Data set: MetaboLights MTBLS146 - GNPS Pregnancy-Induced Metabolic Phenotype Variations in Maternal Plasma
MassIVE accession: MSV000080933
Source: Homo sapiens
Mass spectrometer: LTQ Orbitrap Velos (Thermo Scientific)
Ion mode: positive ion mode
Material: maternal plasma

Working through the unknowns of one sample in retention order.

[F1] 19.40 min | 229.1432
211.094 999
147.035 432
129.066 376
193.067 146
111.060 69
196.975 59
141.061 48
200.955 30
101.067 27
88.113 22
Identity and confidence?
Tentative composition C12H21O4+. A better scan would help confirm this. Some main peaks are unassigned, so the spectrum may be mixed.

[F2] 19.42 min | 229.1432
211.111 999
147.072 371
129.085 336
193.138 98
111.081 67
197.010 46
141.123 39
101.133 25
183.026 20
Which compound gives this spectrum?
Tentative composition C12H21O4+. A better scan would help confirm this. Some main peaks are unassigned, so the spectrum may be mixed.

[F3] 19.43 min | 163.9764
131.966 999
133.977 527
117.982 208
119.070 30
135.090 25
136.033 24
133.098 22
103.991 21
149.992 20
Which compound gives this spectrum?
Likely iron adduct ion: FeC3H8O4+. A better scan would help confirm this.

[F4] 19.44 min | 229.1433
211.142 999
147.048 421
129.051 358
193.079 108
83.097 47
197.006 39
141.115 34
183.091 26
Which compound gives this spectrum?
Tentative composition C12H21O4+. A better scan would help confirm this. Some main peaks are unassigned, so the spectrum may be mixed.

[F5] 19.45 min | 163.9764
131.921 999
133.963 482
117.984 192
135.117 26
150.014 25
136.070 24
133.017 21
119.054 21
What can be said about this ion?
Reads as inorganic or metal-containing ion. A better scan would help confirm this.

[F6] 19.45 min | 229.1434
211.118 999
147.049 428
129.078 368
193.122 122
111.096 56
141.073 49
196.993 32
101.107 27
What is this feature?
Ion formula C12H21O4+; adduct and structure open. A better scan would help confirm this. Some main peaks are unassigned, so the spectrum may be mixed.

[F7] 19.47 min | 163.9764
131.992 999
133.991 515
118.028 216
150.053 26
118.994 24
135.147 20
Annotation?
Reads as inorganic or metal-containing ion. A better scan would help confirm this.

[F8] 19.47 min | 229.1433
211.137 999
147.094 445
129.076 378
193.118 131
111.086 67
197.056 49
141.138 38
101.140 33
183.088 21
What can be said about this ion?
Tentative composition C12H21O4+. Some main peaks are unassigned, so the spectrum may be mixed.
